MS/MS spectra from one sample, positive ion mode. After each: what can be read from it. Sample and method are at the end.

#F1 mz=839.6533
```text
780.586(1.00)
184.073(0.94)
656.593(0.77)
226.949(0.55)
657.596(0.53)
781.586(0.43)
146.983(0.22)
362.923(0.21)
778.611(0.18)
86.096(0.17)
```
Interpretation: Fragments with one fitting formula: 86.096 C5H12N+. No confident formula. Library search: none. tR 6.5 min.

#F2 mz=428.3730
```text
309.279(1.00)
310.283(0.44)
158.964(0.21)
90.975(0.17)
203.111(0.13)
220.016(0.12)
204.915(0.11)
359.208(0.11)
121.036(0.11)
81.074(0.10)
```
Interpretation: Ion formula probably C25H50NO4+. tR 6.2 min.

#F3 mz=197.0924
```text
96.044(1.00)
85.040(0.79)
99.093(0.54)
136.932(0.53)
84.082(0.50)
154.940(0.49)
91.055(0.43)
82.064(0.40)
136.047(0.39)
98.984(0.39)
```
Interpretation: Ion formula probably C9H13N2O3+. Some main peaks are unassigned, so the spectrum may be mixed. tR 1.4 min.

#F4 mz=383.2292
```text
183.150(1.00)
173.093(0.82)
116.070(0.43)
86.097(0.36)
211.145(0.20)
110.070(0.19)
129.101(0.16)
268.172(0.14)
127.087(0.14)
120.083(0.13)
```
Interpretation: Ion formula C18H31N4O5+; adduct and structure open. A better scan would help confirm this. tR 2.4 min.

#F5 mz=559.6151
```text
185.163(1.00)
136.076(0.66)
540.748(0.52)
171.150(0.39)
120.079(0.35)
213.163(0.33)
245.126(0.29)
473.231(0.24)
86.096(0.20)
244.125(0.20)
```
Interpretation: Fragments with one fitting formula: 171.150 C9H19N2O+, 136.076 C8H10NO+, 86.096 C5H12N+. Often a marker: 136.076 (tyrosine immonium), 86.096 (leucine or isoleucine immonium); isomers are possible. No confident formula. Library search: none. tR 3.2 min.

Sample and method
Organism: Cutibacterium acnes
MS platform: maXis
Extract: methanol
Strain: Propionibacterium acnes HL002PA3
Material: bacterial culture
Method: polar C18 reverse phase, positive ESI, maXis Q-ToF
Time: 72 h anaerobic incubation
Medium: fecal culture medium with bile salts
Data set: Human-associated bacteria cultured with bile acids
